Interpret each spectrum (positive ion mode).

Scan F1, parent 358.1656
84.081;5[C5H10N+] 120.043;100 123.117;6[C9H15+] 135.118;6[C10H15+] 137.061;10[C8H9O2+] 148.048;7 152.061;7 158.093;6 186.089;5 187.077;7[C12H11O2+] 204.102;87[C12H14NO2+] 205.103;5 214.028;6 221.111;6 224.118;6 230.037;5 232.965;5 250.101;7 263.955;8 268.974;8 292.825;5 294.067;6 308.104;6 312.909;7 324.124;6[C19H18NO4+ (CH6O lost)] 338.114;9 340.154;7[C20H22NO4+ (H2O lost)] 356.163;7.
Interpretation: Ion formula probably C20H24NO5+. Estimated probability 0.84. RT = 5.2 min

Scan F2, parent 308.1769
106.066;1 116.050;4 134.061;100[C8H8NO+ (piece *C(=O)c1ccccc1NC)] 135.063;7 144.082;10[C10H10N+ (piece *CCc1c[nH]c2ccccc12)] 145.084;1 165.103;3 175.124;3 201.103;2 290.166;2 308.177;75[C19H22N3O+ (precursor)].
Interpretation: [M+H]+ of C19H21N3O, probably Evodiamide, CNc1ccccc1C(=O)N(C)CCc1c[nH]c2ccccc12. Estimated probability 0.74. RT = 5.2 min.
Chance of each structure for C19H21N3O [M+H]+: Evodiamide, CNc1ccccc1C(=O)N(C)CCc1c[nH]c2ccccc12 (0.74); none of these (0.26)

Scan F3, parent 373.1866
83.050;4[C5H7O+] 84.054;3 101.059;8 111.045;17[C6H7O2+] 112.047;4 120.044;4 129.056;4[C6H9O3+] 131.088;3 134.059;7 135.044;6[C8H7O2+] 136.043;4 136.116;4 141.092;4[C8H13O2+] 152.070;6 169.090;6 173.097;3[C12H13O+] 187.099;48[C9H15O4+] 188.106;4 204.102;4 216.089;3 222.928;3 234.128;3 245.141;6[C12H21O5+] 276.952;3 301.105;3 326.339;3 358.374;3 373.186;100[C18H29O8+ (precursor)].
Interpretation: Composition C18H29O8+; not identified further. A better scan would help confirm this. Estimated probability 0.94. RT = 5.2 min

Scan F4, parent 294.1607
106.064;5 116.050;3 123.118;2 128.064;4 133.100;2 134.060;100[C8H8NO+ (piece *C(=O)c1ccccc1NC)] 135.064;3 152.096;2 177.042;3 188.050;3 190.082;3 198.060;3 209.083;3 223.076;4 224.065;2 228.880;3 229.086;7 241.086;25 250.164;2 251.066;12 252.073;4 259.100;3 269.082;3 271.124;3 273.066;3 275.037;3 286.073;4 294.160;61[C18H20N3O+ (precursor)].
Interpretation: [M+H]+ of C18H19N3O, probably N-[2-(1H-indol-3-yl)ethyl]-2-(methylamino)benzamide, CNc1ccccc1C(=O)NCCc1c[nH]c2ccccc12. Class: Indoles and derivatives. A better scan would help confirm this. Estimated probability 0.76. RT = 5.3 min.
Chance of each structure for C18H19N3O [M+H]+: N-[2-(1H-indol-3-yl)ethyl]-2-(methylamino)benzamide, CNc1ccccc1C(=O)NCCc1c[nH]c2ccccc12 (0.76); none of these (0.24)

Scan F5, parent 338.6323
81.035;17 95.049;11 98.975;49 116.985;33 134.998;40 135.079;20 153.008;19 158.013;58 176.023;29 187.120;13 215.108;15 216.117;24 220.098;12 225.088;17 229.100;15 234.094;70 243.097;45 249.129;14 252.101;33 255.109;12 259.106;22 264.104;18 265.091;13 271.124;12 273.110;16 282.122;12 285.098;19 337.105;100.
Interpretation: Small ions: 81.035 C5H5O+. No confident formula. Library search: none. RT = 5.3 min

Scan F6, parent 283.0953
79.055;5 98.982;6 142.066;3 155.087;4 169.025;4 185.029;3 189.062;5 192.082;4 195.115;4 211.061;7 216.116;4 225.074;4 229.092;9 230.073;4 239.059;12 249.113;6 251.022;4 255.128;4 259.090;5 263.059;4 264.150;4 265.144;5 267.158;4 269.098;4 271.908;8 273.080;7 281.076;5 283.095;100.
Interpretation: Ion formula probably C15H16NaO4+. This ion alone may not settle the call. RT = 5.3 min

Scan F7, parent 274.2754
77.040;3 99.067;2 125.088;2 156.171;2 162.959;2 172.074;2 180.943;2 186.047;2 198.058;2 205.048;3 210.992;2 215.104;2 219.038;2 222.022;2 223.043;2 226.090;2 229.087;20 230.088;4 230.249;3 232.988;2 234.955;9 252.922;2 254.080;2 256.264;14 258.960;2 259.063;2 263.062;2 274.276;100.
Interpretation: Ion formula probably C16H36NO2+. A better scan would help confirm this. RT = 5.3 min

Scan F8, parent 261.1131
115.057;1 121.027;2 133.066;2 134.039;1 149.064;2 151.036;2 162.031;2 163.137;1 164.150;1 174.037;2 177.054;14[C10H9O3+ (C5H8O lost)] 202.061;1 203.031;1 205.051;100[C11H9O4+ (C4H8 lost)] 206.055;15 219.064;1 221.190;1 227.075;3 228.074;2 229.048;3 229.084;3 230.052;4 235.938;3 244.123;2 245.050;2 250.071;2 259.098;5 261.112;48[C15H17O4+ (precursor)].
Interpretation: Ion C15H17O4+, likely [M+H]+ of C15H16O4; structure open. A better scan would help confirm this. Estimated probability 0.87. RT = 5.3 min

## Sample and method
Source: Citrus sinensis
Acquired on: maXis 4G
Preparation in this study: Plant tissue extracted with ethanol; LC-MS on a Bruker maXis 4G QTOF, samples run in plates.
Hlb disease rating: 1
Genotype: rootstock: Swingle
Strain: Hamlin
Health: Survivor
Material: Roots
Study: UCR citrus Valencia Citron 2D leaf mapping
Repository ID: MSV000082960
